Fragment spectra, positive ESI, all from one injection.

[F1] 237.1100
95.050 10 C6H7O+
99.044 12 C5H7O2+
109.065 8 C7H9O+
123.080 6
125.060 7 C7H9O2+
135.080 10
161.096 7 C11H13O+ loss of H5NaO3
163.075 9 C10H11O2+ loss of CH7NaO2
177.091 7 C11H13O2+ loss of H5NaO2
179.106 7 C11H15O2+ loss of H3NaO2
193.085 7
220.098 13
221.116 14
237.110 100 precursor
Annotation: C11H18NaO4+; most likely C11H18O4 as [M+Na]+. No structure assigned. A better scan would help confirm this. Retention 96 s.

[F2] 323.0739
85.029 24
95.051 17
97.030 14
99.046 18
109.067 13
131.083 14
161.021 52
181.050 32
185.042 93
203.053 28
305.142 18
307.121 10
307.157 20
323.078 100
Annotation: Mass differences fit C6H10O5 to 161.021. Low-mass fragments fit 85.029 C4H5O2+. Retention 90 s.

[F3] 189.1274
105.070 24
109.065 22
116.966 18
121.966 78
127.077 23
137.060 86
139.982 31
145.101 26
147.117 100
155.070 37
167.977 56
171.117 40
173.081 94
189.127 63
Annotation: Ion formula C13H17O+; adduct and structure open. A better scan would help confirm this. Much of the strong signal is not assigned to this ion. Retention 73 s.

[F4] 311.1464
85.029 14 C4H5O2+
97.029 5 C5H5O2+
99.044 5 C5H7O2+
125.060 4 C7H9O2+
127.039 7 C6H7O3+
139.039 8 C7H7O3+
145.049 8 C6H9O4+
151.039 43 C8H7O3+
169.049 4 C8H9O4+
173.021 5
181.083 4 C8H14NaO3+
267.124 5
293.140 7
311.146 100 precursor
Annotation: C14H24NaO6+; most likely C14H24O6 as [M+Na]+. No structure assigned. A better scan would help confirm this. Retention 95 s.

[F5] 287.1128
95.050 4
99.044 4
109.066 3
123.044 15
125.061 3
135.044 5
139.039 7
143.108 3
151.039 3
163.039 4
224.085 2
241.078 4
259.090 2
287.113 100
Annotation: Best ion formula, uncertain: C13H19O7+. Retention 89 s.

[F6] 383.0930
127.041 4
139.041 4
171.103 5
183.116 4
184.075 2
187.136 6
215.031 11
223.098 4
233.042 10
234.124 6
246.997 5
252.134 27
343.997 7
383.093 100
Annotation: Best ion formula, uncertain: C15H20NaO10+. A better scan would help confirm this. Retention 96 s.

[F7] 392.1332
123.044 18 C7H7O2+
139.039 11 C7H7O3+
147.044 8 C9H7O2+
149.023 46 C8H5O3+
150.027 8
151.039 67 C8H7O3+
152.042 7
165.055 7 C9H9O3+
167.034 5 C8H7O4+
181.049 9 C9H9O4+
193.050 6 C10H9O4+
285.075 5 C16H13O5+
303.086 100 C16H15O6+ loss of C3H7NO2
304.089 22
Annotation: C19H22NO8+; most likely C19H18O8 as [M+NH4]+. No structure assigned. Retention 93 s.

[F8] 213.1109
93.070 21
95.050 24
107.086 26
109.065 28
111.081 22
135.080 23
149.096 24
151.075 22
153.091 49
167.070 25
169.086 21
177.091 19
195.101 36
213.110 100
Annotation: Mass differences fit H2O to 195.101, 2 H2O to 177.091, C2H6O to 167.070. Low-mass fragments fit 111.081 C7H11O+, 109.065 C7H9O+, 107.086 C8H11+, 95.050 C6H7O+, 93.070 C7H9+. Retention 91 s.

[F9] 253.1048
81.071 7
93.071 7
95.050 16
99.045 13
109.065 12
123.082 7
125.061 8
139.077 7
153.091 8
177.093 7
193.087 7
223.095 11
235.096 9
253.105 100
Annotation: Best ion formula, uncertain: C11H18NaO5+. Retention 84 s.

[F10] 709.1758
123.044 26 C7H7O2+
139.039 26 C7H7O3+
247.063 9
257.048 9
259.063 14
271.064 15
287.060 11
299.055 52 C16H11O6+
300.062 10
301.074 12
407.083 16 C15H19O13+
409.090 17 C22H17O8+
425.087 100 C22H17O9+
426.088 21
Annotation: Tentatively Epicatechin-(2alpha->7,4alpha->8)-epicatechin 3-arabinoside, Oc1cc(O)c2c(c1)OC1(c3ccc(O)c(O)c3)Oc3cc(O)c4c(c3C2C1OC1OCC(O)C(O)C1O)OC(c1ccc(O)c(O)c1)C(O)C4 or a related isomer (C35H32O16, [M+H]+). Likely class: Flavonoids. Retention 65 s.
Possible structures for C35H32O16 [M+H]+ (probability): 41% Epicatechin-(2alpha->7,4alpha->8)-epicatechin 3-arabinoside, Oc1cc(O)c2c(c1)OC1(c3ccc(O)c(O)c3)Oc3cc(O)c4c(c3C2C1OC1OCC(O)C(O)C1O)OC(c1ccc(O)c(O)c1)C(O)C4; 6% Oc1cc(O)c2c(c1)OC1(c3ccc(O)c(O)c3)Oc3cc(O)c4c(c3C2C1O)OC(c1ccc(O)c(O)c1)C(OC1OCC(O)C(O)C1O)C4 (in silico); 53% something else

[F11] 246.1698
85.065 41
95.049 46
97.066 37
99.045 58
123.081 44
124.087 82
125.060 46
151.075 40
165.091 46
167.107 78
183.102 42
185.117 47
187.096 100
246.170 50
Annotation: Best ion formula, uncertain: C12H24NO4+. Retention 71 s.

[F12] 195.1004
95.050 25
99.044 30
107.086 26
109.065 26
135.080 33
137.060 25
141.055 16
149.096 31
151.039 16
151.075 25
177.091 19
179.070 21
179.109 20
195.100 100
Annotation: Mass differences fit H2O to 177.091. Low-mass fragments fit 141.055 C7H9O3+, 109.065 C7H9O+, 107.086 C8H11+, 99.044 C5H7O2+, 95.050 C6H7O+. Retention 91 s.

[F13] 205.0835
93.071 6 C7H9+
107.086 7 C8H11+ loss of C2H3NaO3
109.065 9 C7H9O+ loss of C3H5NaO2
119.087 7
123.082 9
146.060 14
147.042 80 C7H8NaO2+ loss of C3H6O
147.082 9
148.045 8
149.096 22
169.086 6 C9H13O3+ loss of CHNa
178.050 8
188.073 21
205.084 100 precursor
Annotation: Best ion formula, uncertain: C10H14NaO3+. Retention 77 s.

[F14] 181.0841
93.070 12 C7H9+ loss of CH5NaO3
95.050 14 C6H7O+ loss of C2H7NaO2
99.044 12 C5H7O2+ loss of C3H7NaO
113.964 19
121.065 9 C8H9O+ loss of H5NaO2
123.044 9
123.081 24
125.060 7 C7H9O2+ loss of CH5NaO
131.974 10
135.080 13
159.969 6
163.075 8
165.091 11
181.084 100 precursor
Annotation: Best ion formula, uncertain: C8H14NaO3+. The call may need more than this one scan. Retention 73 s.

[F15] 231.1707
81.070 34 C6H9+
86.097 36 C5H12N+
95.050 57 C6H7O+
99.044 45 C5H7O2+
107.086 50 C8H11+
109.065 45 C7H9O+
111.081 80 C7H11O+
123.080 41
125.096 70
155.070 34
167.107 31 C10H15O2+ loss of CH8N2O
186.112 100 C9H16NO3+ loss of C2H7N
197.081 39
231.170 37 precursor
Annotation: C11H23N2O3+; most likely C11H22N2O3 as [M+H]+. No structure assigned. A better scan would help confirm this. Retention 74 s.

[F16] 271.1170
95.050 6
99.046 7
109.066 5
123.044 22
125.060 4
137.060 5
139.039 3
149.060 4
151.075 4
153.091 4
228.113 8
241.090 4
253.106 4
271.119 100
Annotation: Mass differences fit H2O to 253.106, C6H10O4 to 125.060. Low-mass fragments fit 139.039 C7H7O3+, 125.060 C7H9O2+, 123.044 C7H7O2+, 95.050 C6H7O+. Retention 92 s.

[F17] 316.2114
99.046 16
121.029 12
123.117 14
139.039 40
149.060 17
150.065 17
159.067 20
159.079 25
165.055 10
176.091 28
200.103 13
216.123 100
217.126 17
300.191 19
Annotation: Low-mass fragments fit 159.067 C8H7N4+, 123.117 C9H15+. Retention 91 s.

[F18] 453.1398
85.029 9 C4H5O2+
123.044 56 C7H7O2+
124.048 5
139.039 100 C7H7O3+
140.042 9
147.044 13 C9H7O2+
151.039 4 C8H7O3+
165.055 19 C9H9O3+
207.065 6 C11H11O4+
223.095 4
225.110 5
273.077 5 C15H13O5+
291.086 23 C15H15O6+
292.090 5
Annotation: Tentatively Catechin 7-O-glucopyranoside, OCC1OC(Oc2cc(O)c3c(c2)OC(c2ccc(O)c(O)c2)C(O)C3)C(O)C(O)C1O or a related isomer (C21H24O11, [M+H]+). Retention 88 s.
Possible structures for C21H24O11 [M+H]+ (probability): 50% Catechin 7-O-glucopyranoside, OCC1OC(Oc2cc(O)c3c(c2)OC(c2ccc(O)c(O)c2)C(O)C3)C(O)C(O)C1O; 17% Catechin-5-O-glucoside, OCC1OC(Oc2cc(O)cc3c2CC(O)C(c2ccc(O)c(O)c2)O3)C(O)C(O)C1O; 7% Catechin 4'-O-glucopyranoside, OCC1OC(Oc2ccc(C3Oc4cc(O)cc(O)c4CC3O)cc2O)C(O)C(O)C1O; 5% Catechin 3'-glucoside, OCC1OC(Oc2cc(C3Oc4cc(O)cc(O)c4CC3O)ccc2O)C(O)C(O)C1O; 21% something else

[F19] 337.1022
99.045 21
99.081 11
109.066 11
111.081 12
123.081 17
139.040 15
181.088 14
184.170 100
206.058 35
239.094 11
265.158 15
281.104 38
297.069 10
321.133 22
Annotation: Low-mass fragments fit 139.040 C7H7O3+. Retention 84 s.

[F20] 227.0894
95.050 13 C6H7O+
99.044 22 C5H7O2+
109.065 24 C7H9O+
109.101 17 C8H13+
111.082 13
123.081 18
125.060 13 C7H9O2+
125.096 30
149.096 18
151.075 18 C9H11O2+ loss of H5NaO3
165.091 18
167.070 31 C9H11O3+ loss of H5NaO2
183.102 22
227.089 100 precursor
Annotation: Best ion formula, uncertain: C9H16NaO5+. Another ion of the same compound would help confirm this. Retention 92 s.

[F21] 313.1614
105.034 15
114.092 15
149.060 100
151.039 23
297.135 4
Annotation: Low-mass fragments fit 114.092 C6H12NO+. Retention 66 s.

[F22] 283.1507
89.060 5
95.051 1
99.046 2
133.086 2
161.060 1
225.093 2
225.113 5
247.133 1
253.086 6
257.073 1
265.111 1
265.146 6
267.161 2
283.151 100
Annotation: Best ion formula, uncertain: C13H24NaO5+. Retention 95 s.

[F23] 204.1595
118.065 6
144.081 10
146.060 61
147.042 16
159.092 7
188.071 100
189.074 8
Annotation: Best ion formula, uncertain: C10H22NO3+. A better scan would help confirm this. Much of the strong signal is not assigned to this ion. Retention 69 s.

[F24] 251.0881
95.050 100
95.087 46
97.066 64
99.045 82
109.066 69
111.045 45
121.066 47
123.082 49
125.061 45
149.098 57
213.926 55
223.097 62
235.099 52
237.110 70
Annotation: Best ion formula, uncertain: C11H16NaO5+. Another ion of the same compound would help confirm this. Retention 72 s.

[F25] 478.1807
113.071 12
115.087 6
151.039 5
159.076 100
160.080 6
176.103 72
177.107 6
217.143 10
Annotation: Low-mass fragments fit 159.076 C6H11N2O3+, 115.087 C5H11N2O+, 113.071 C5H9N2O+. Retention 86 s.

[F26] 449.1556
84.045 12 C4H6NO+
123.044 12 C7H7O2+
130.050 63 C5H8NO3+
131.054 4
147.076 100 C5H11N2O3+
148.081 5
151.039 31 C8H7O3+
165.056 6
181.051 4
303.086 57 C16H15O6+
304.089 10
Annotation: C21H25N2O9+; most likely C21H24N2O9 as [M+H]+. No structure assigned. Retention 79 s.
Possible structures for C21H24N2O9 [M+H]+ (probability): 15% NC(=O)CCC(NCc1c(O)cc(O)c2c1OC(c1ccc(O)c(O)c1)C(O)C2)C(=O)O (in silico); 85% something else

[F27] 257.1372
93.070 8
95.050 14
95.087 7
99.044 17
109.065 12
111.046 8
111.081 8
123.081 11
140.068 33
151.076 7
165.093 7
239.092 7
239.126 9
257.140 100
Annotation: Best ion formula, uncertain: C13H21O5+. Another ion of the same compound would help confirm this. Retention 81 s.

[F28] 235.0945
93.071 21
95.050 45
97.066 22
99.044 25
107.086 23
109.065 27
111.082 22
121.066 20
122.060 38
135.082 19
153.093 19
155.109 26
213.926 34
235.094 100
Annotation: Ion formula C11H16NaO4+; adduct and structure open. Another ion of the same compound would help confirm this. Retention 84 s.

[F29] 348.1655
85.029 12 C4H5O2+
127.041 4
145.050 5 C6H9O4+
151.075 100 C9H11O2+
152.079 13
169.086 7 C9H13O3+
Annotation: Tentatively COc1cc(CCO)ccc1OC1OC(CO)C(O)C(O)C1O or a related isomer (C15H22O8, [M+NH4]+). A better scan would help confirm this. Retention 66 s.

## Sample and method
Listed for the study as a whole: Homo sapiens, environmental samples
Instrument: Orbitrap (Q-Exactive)
Preparation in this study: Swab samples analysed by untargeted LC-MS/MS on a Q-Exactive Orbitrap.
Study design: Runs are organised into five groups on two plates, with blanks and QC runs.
Material: swab
Accession: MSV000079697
